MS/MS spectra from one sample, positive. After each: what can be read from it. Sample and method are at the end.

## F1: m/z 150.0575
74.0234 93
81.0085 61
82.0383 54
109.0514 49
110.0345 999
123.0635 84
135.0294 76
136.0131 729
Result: Tentative composition C5H12NO2S+. Some main peaks are unassigned, so the spectrum may be mixed. Retention 19 s.

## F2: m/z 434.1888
107.9931 90 C2H6NS2+
127.0859 187 C6H11N2O+
151.0865 65 C8H11N2O+
159.0591 136
169.0957 575 C8H13N2O2+
170.0964 67
183.1116 92 C9H15N2O2+
201.0689 467
235.0558 73
240.1691 122 C12H22N3O2+ loss of C5H10N2O2S2
267.1816 74
272.1408 105 C12H22N3O2S+ loss of C5H10N2O2S
289.1703 71
304.1153 77
306.1282 108 C12H24N3O2S2+ loss of C5H8N2O2
323.1546 193 C12H27N4O2S2+ loss of C5H5NO2
374.1650 75 C15H28N5O2S2+ loss of C2H4O2
392.1789 237
393.1861 66
416.1776 97 C17H30N5O3S2+ loss of H2O
417.1689 61
434.1885 999 C17H32N5O4S2+ precursor
Result: Ion C17H32N5O4S2+, likely [M+H]+ of C17H31N5O4S2; structure open. A better scan would help confirm this. Retention 25 s.

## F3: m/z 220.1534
72.0431 48 C3H6NO+ loss of C7H16O3
86.0955 52 C5H12N+ loss of C5H10O4
97.0258 49
114.0519 105
128.0686 57
132.0647 56 C5H10NO3+ loss of C5H12O
142.1208 249 C8H16NO+ loss of C2H6O3
146.0799 747 C6H12NO3+ loss of C4H10O
156.1344 49
184.1300 145
202.1433 999 C10H20NO3+ loss of H2O
203.1463 59
Result: Tentatively Miglustat, CCCCN1CC(O)C(O)C(O)C1CO (C10H21NO4, [M+H]+). Retention 32 s.
Possible structures for C10H21NO4 [M+H]+ (probability): 52% Miglustat, CCCCN1CC(O)C(O)C(O)C1CO | 4% CCCCCN1CC(O)C(O)C(O)C1O (in silico) | 44% not listed

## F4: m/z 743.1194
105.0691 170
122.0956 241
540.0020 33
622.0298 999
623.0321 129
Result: By mass alone: 122.0956 C8H12N+, 105.0691 C8H9+. Retention 43 s.

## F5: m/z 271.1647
80.0449 41
94.0638 106 C6H8N+ loss of C7H15NO4
101.0588 39 C5H9O2+ loss of C8H14N2O2
108.0803 60 C7H10N+ loss of C6H13NO4
126.0899 81 C7H12NO+ loss of C6H11NO3
136.0750 181 C8H10NO+ loss of C5H13NO3
154.0866 69
171.1135 40
172.0782 43
253.1501 37
271.1649 999 C13H23N2O4+ precursor
Result: Tentative composition C13H23N2O4+. A better scan would help confirm this. Retention 125 s.

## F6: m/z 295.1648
83.0496 45 C5H7O+
95.0582 40
101.0589 112 C5H9O2+ loss of C10H14N2O2
107.0607 32
121.0746 72 C7H9N2+ loss of C8H14O4
133.0749 305 C8H9N2+ loss of C7H14O4
136.0596 97 C4H10NO4+ loss of C11H13N
162.0413 58
177.1022 54 C10H13N2O+ loss of C5H10O3
178.1054 29
195.1119 926 C10H15N2O2+ loss of C5H8O2
196.1148 167
295.1651 999 C15H23N2O4+ precursor
Result: Tentative composition C15H23N2O4+. Retention 142 s.

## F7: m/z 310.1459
100.0199 314 C4H6NS+
105.0003 82 C3H5O2S+
146.0266 999 C5H8NO2S+ loss of C11H16O
147.0318 88
148.0746 53 C9H10NO+ loss of C7H14O2S
310.1473 376 C16H24NO3S+ precursor
Result: Tentative composition C16H24NO3S+. Retention 142 s.
Possible structures for C16H23NO3S [M+H]+ (probability): 16% CCC(C)(C)c1ccc(OCC2NC(C(=O)O)CS2)cc1 | 6% Cc1ccc(C(C)(C)C)c(OCC2NC(C(=O)O)CS2)c1 | 78% not listed

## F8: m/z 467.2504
84.0802 67 C5H10N+
126.0527 41 C4H6N4O+•
126.0900 44 C7H12NO+
191.1143 89
252.1684 87 C13H22N3O2+
275.1792 47
296.1598 44
318.2177 154
320.2045 55 C15H30NO6+ loss of C7H5N3O
360.1713 44
362.2090 278
363.2195 70 C15H31N4O6+ loss of C7H4O
379.2757 84
380.2212 63
405.2426 44
423.2614 101
425.2372 91 C20H33N4O6+ loss of C2H2O
467.2493 999 C22H35N4O7+ precursor
Result: Ion C22H35N4O7+, likely [M+H]+ of C22H34N4O7; structure open. Retention 151 s.
Possible structures for C22H34N4O7 [M+H]+ (probability): 30% CC(=O)NC(CCCCN=c1ccn(CCCCC(NC(C)=O)C(=O)O)c(C)c1O)C(=O)O | 70% not listed

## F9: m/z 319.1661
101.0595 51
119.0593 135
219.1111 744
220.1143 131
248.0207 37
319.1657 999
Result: By mass alone: 119.0593 C7H7N2+, 101.0595 C5H9O2+. Tentative formulas, best first: C17H23N2O4+ 0.15. Retention 154 s.

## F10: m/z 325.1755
83.0479 15 C5H7O+
101.0592 26 C5H9O2+
124.0620 32
125.0701 49 C6H9N2O+
126.0541 100 C6H8NO2+ loss of C10H17NO3
138.0772 13
163.0848 16 C9H11N2O+ loss of C7H14O4
189.1013 17 C11H13N2O+ loss of C5H12O4
207.1121 288 C11H15N2O2+ loss of C5H10O3
208.1169 30
225.1228 354 C11H17N2O3+ loss of C5H8O2
226.1249 39
307.1656 82
308.1703 16
325.1756 999 C16H25N2O5+ precursor
Result: Tentative composition C16H25N2O5+. This spectrum alone may not be enough to confirm it. Retention 166 s.

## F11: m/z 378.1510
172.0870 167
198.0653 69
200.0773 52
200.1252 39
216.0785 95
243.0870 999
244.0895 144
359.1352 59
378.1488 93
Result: Tentatively Riboflavin, Cc1cc2nc3c(=O)[nH]c(=O)nc-3n(CC(O)C(O)C(O)CO)c2cc1C (C17H20N4O6, [M+H]+). The selected precursor is its M+1 isotope peak. Retention 170 s.

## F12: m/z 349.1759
83.0478 48 C5H7O+
86.0962 53 C5H12N+
148.0735 44 C9H10NO+
149.0713 199
203.1170 84 C12H15N2O+ loss of C6H10O4
249.1224 932 C13H17N2O3+ loss of C5H8O2
250.1255 172
349.1758 999 C18H25N2O5+ precursor
Result: Tentative composition C18H25N2O5+. A better scan would help confirm this. Retention 173 s.

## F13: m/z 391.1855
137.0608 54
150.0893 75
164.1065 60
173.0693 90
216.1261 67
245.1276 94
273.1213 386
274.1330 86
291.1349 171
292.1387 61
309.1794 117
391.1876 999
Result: Neutral losses: C6H10O4 to 245.1276. By mass alone: 164.1065 C10H14NO+. Retention 180 s.

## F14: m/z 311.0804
92.0484 205 C6H6N+
108.0432 400 C6H6NO+
127.0494 43 C5H7N2O2+ loss of C7H8N2O2S
141.0522 44
154.0602 92 C6H8N3O2+ loss of C6H7NO2S
155.0675 85
156.0105 367 C6H6NO2S+ loss of C6H9N3O2
156.0759 999 C6H10N3O2+ loss of C6H5NO2S
157.0790 64
173.0573 96
218.0224 86 C6H8N3O4S+ loss of C6H7N
230.0790 51
245.1025 105 C12H13N4O2+ loss of H2O2S
311.0805 153 C12H15N4O4S+ precursor
Result: Likely Sulfadimethoxine, COc1cc(NS(=O)(=O)c2ccc(N)cc2)nc(OC)n1 (C12H14N4O4S, [M+H]+). Class: Benzene and substituted derivatives. Retention 235 s.
Possible structures for C12H14N4O4S [M+H]+ (probability): 79% Sulfadimethoxine, COc1cc(NS(=O)(=O)c2ccc(N)cc2)nc(OC)n1 | 9% sulphamoprine, COc1cc(OC)nc(NS(=O)(=O)c2ccc(N)cc2)n1 | 5% Sulfadoxine, COc1ncnc(NS(=O)(=O)c2ccc(N)cc2)c1OC | 7% not listed

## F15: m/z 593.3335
343.1656 493 C24H23O2+
344.1727 999 C22H22N3O+
345.1758 207
346.1798 33
468.2497 189 C31H34NO3+ loss of C2H11N3O3
469.2557 187 C28H37O6+ loss of C5H8N4
470.2598 45
593.3328 379 C33H45N4O6+ precursor
Result: Ion C33H45N4O6+, likely [M+H]+ of C33H44N4O6; structure open. Retention 247 s.
Possible structures for C33H44N4O6 [M+H]+ (probability): 16% CCC1=C(C)C(Cc2[nH]c(C=C3N=C(CC4NC(=O)C(C)C4CC)C(C)=C3CCC(=O)O)c(CCC(=O)O)c2C)NC1=O (in silico) | 84% not listed

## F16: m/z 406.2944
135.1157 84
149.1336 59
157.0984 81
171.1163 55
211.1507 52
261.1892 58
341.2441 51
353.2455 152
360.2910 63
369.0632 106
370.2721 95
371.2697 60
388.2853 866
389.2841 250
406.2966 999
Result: Neutral losses: 2 H2O to 370.2721. By mass alone: 171.1163 C13H15+, 135.1157 C10H15+. Retention 248 s.

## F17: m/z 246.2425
88.0751 165 C4H10NO+ loss of C10H22O
172.1107 53
184.2064 64
228.2315 182 C14H30NO+ loss of H2O
246.2430 999 C14H32NO2+ precursor
Result: Ion C14H32NO2+, likely [M+H]+ of C14H31NO2; structure open. Retention 274 s.
Possible structures (probability): 13% Myristic acid, CCCCCCCCCCCCCC(=O)O as [M+NH4]+ | 6% CCCCCCCCCCOCC(O)CNC as [M+H]+ (in silico) | 5% 3-(undecylamino)propane-1,2-diol, CCCCCCCCCCCNCC(O)CO as [M+H]+ | 76% not listed

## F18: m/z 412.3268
89.0579 172 C4H9O2+
91.0551 49
107.0846 76 C8H11+
119.0845 999 C9H11+
120.0893 110
133.0863 148
135.0795 133 C9H11O+
177.1129 60
283.1729 34
Result: Tentatively CCCCCCCCOCCOCCOCCOCCOCCOCCO (C20H42O7, [M+NH4]+). Retention 349 s.
Possible structures for C20H42O7 [M+NH4]+ (probability): 55% CCCCCCCCOCCOCCOCCOCCOCCOCCO | 45% not listed

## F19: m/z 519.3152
229.1431 38 C12H21O4+
461.3073 148
462.3140 20
519.3140 999 C24H48NaO10+ precursor
Result: Tentatively CCCCCCCCOCCOCCOCCOCCOCCOCCOCCOCC(=O)O (C24H48O10, [M+Na]+). A better scan would help confirm this. Retention 355 s.
Possible structures for C24H48O10 [M+Na]+ (probability): 54% CCCCCCCCOCCOCCOCCOCCOCCOCCOCCOCC(=O)O | 46% not listed

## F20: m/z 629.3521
111.0052 16 C3H4NaO3+
225.1087 94 C10H18NaO4+
226.1114 13
313.1259 12
314.1330 8
357.1526 13 C17H25O8+
365.2298 12
409.2198 13 C20H34NaO7+
427.2317 252 C22H35O8+
428.2352 54
429.2391 14
515.2404 8
517.2898 9
559.2740 32
560.2733 9
629.3491 999 C30H54NaO12+ precursor
Result: Tentative composition C30H54NaO12+. Retention 359 s.

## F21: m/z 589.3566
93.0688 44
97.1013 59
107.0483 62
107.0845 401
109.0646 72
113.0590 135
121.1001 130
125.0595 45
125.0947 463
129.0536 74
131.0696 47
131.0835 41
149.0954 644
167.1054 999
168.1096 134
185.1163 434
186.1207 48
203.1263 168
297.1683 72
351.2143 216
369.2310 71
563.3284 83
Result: By mass alone: 121.1001 C9H13+, 109.0646 C7H9O+, 107.0845 C8H11+, 97.1013 C7H13+. Tentative formulas, best first: C30H53O11+ 0.31. Retention 359 s.

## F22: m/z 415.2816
107.0833 26
121.1012 24 C9H13+
128.0705 31
135.1177 36
161.1322 38 C12H17+
201.1642 36
215.1774 23 C16H23+
247.1690 24 C16H23O2+ loss of C8H17NaO2
357.2766 103
358.2800 23
395.2275 44
413.2334 34
413.2680 28
415.2821 999 C24H40NaO4+ precursor
Result: Likely ChenoDeoxyCholic acid, CC(CCC(=O)O)C1CCC2C3C(O)CC4CC(O)CCC4(C)C3CCC12C or a close isomer (C24H40O4, [M+Na]+). Class: Steroids and steroid derivatives. Retention 361 s.

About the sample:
Organism or sample type: Mus musculus
Acquired on: maXis
Preparation in this study: Extraction with 50% MeOH containing sulfamethazine, resuspended in 50% MeOH; C18 reversed-phase UHPLC, Bruker maXis Impact, positive mode LC-MS/MS.
This injection: material: fecal pellet; treatment: control (no stimulation); time: post-injection day 1; extract: 50% methanol; genotype: ChAT-Cre; latitude and longitude as deposited: 34.15 N, 118.14 W; method: C18 UHPLC maXis positive
Title: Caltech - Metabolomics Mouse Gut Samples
Tags: mouse, fecal, cecum
